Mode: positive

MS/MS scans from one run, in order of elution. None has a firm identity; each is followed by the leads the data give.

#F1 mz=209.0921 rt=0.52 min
103.0383 0.04, 121.0387 0.09 [C6H5N2O+ loss of C4H8O2], 163.0948 0.06, 173.0776 0.04, 191.0815 1.00 [C10H11N2O2+ loss of H2O], 192.0833 0.16, 209.0911 0.63 [C10H13N2O3+ (precursor)]
What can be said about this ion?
Tentative composition C10H13N2O3+. The call may need more than this one scan. (p = 0.64)

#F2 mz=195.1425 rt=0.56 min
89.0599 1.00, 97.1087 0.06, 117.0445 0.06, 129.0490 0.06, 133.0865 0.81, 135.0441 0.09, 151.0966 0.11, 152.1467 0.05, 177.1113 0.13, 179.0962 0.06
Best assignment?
Unassigned.

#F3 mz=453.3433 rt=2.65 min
181.0485 0.65 [C9H9O4+], 209.1613 0.16 [C7H21N4O3+], 227.0918 0.20, 227.1751 0.09 [C12H23N2O2+], 228.1571 0.08, 322.2505 0.22 [C20H34O3+•], 435.3373 0.21, 436.3422 0.12, 451.2492 0.46, 453.3432 1.00 [C24H45N4O4+ (precursor)]
Which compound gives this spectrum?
Tentatively O=C1CCCCCNC(=O)CCCCCNC(=O)CCCCCNC(=O)CCCCCN1 (C24H44N4O4, [M+H]+). A better scan would help confirm this. (p = 0.60).
Candidates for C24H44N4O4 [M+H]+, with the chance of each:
O=C1CCCCCNC(=O)CCCCCNC(=O)CCCCCNC(=O)CCCCCN1 0.60
not listed 0.40

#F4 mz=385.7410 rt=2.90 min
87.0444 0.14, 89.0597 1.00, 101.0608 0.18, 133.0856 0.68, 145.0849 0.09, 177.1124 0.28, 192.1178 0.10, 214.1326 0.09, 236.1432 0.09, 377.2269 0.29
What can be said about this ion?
Small ions: 89.0597 C4H9O2+, 87.0444 C4H7O2+. Possible markers: 89.0597 (polyethylene glycol unit).

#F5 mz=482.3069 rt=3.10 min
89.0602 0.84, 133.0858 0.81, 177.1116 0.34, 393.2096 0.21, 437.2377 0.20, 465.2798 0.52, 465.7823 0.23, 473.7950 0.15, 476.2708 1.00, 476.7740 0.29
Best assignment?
Precursor loses NH3 to 465.2798. Small ions: 89.0602 C4H9O2+. Possible markers: 89.0602 (polyethylene glycol unit).

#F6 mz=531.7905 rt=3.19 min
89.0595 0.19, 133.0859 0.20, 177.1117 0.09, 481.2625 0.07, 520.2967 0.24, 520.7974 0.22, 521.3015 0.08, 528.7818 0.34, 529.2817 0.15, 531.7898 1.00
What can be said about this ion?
Small ions: 89.0595 C4H9O2+. Possible markers: 89.0595 (polyethylene glycol unit).

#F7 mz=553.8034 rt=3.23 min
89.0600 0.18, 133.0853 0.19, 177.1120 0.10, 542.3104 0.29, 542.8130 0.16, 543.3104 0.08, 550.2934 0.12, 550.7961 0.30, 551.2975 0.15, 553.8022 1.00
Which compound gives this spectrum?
Small ions: 89.0600 C4H9O2+. Possible markers: 89.0600 (polyethylene glycol unit).

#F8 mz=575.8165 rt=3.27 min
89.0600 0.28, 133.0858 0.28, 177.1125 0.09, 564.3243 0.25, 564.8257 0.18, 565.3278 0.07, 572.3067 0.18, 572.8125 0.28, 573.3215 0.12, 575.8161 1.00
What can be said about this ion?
Small ions: 89.0600 C4H9O2+. Possible markers: 89.0600 (polyethylene glycol unit).

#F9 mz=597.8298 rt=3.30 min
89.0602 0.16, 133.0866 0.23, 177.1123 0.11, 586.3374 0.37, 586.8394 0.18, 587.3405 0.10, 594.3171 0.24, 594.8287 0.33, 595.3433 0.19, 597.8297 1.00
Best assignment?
Small ions: 89.0602 C4H9O2+. Possible markers: 89.0602 (polyethylene glycol unit).

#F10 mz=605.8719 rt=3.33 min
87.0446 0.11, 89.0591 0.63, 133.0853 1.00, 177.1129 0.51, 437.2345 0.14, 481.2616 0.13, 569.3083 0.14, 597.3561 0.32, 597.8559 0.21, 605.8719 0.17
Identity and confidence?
Small ions: 89.0591 C4H9O2+, 87.0446 C4H7O2+. Possible markers: 89.0591 (polyethylene glycol unit).

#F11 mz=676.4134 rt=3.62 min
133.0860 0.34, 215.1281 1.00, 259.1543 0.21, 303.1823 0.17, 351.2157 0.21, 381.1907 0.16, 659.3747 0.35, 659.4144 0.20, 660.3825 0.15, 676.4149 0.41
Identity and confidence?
No confident match or formula.

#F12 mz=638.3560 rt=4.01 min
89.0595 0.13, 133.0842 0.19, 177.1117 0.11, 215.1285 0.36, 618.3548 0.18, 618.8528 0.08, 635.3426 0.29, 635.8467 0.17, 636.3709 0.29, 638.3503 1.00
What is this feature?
Small ions: 89.0595 C4H9O2+. Possible markers: 89.0595 (polyethylene glycol unit).

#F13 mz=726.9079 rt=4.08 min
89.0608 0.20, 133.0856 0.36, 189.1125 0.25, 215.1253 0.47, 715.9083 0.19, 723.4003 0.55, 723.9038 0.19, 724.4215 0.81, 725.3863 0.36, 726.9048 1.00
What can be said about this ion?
No annotation.

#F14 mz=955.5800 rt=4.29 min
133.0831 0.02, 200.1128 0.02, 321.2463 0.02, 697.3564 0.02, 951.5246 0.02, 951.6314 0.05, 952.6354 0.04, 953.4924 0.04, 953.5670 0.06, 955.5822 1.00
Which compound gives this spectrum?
Unknown.

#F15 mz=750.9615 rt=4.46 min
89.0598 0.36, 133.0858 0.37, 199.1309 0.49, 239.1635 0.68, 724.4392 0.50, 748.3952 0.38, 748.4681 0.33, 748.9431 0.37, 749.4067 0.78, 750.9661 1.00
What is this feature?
Small ions: 89.0598 C4H9O2+. Possible markers: 89.0598 (polyethylene glycol unit).

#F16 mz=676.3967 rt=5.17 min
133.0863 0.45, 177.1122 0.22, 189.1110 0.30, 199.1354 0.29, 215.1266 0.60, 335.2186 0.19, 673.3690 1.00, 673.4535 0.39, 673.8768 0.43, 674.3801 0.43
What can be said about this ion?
Unknown.

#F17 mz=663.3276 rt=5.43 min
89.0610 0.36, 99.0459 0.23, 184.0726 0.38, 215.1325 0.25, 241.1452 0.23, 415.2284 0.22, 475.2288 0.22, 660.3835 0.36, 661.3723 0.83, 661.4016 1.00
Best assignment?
Unassigned.

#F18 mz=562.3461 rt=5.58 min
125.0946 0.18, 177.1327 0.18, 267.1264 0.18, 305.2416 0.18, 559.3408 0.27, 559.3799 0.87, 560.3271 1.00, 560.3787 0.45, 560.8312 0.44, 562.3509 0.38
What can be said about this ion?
Unknown.

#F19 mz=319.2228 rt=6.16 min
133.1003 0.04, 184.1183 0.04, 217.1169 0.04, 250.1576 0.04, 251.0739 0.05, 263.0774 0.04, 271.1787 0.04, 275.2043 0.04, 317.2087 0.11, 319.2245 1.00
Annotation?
Tentative composition C18H32NaO3+. Another ion of the same compound would help confirm this.

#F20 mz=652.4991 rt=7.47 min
133.0845 0.05, 309.2792 1.00 [C20H37O2+], 310.2832 0.20, 311.2935 0.12 [C20H39O2+], 375.2056 0.04, 635.4749 0.08, 649.3971 0.05, 650.4166 0.08, 650.9276 0.07, 652.4986 0.24 [C34H70NO10+ (precursor)]
What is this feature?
Tentatively CCCCCCCCC=CCCCCCCCC(=O)OCCOCCOCCOCCOCCOCCOCCOCCO or a related isomer (C34H66O10, [M+NH4]+). Class: Fatty Acyls. (p = 0.57).
Candidates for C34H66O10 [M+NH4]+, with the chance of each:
CCCCCCCCC=CCCCCCCCC(=O)OCCOCCOCCOCCOCCOCCOCCOCCO 0.57
not listed 0.43

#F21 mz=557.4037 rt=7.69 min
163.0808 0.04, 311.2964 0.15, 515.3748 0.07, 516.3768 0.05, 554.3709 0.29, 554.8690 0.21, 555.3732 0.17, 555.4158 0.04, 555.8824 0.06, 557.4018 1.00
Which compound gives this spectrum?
No annotation.

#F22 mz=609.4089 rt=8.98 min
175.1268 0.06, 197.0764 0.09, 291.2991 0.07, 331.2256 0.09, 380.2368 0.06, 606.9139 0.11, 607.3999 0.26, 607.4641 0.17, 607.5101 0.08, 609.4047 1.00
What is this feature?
No confident match or formula.

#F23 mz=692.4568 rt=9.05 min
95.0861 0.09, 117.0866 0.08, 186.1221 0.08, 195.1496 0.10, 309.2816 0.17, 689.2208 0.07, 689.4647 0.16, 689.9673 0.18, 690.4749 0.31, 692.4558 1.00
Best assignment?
Small ions: 95.0861 C7H11+.

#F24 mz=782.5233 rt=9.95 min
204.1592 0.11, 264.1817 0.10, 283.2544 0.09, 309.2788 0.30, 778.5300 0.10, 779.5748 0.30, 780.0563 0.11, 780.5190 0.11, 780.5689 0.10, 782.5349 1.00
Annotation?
Unknown.
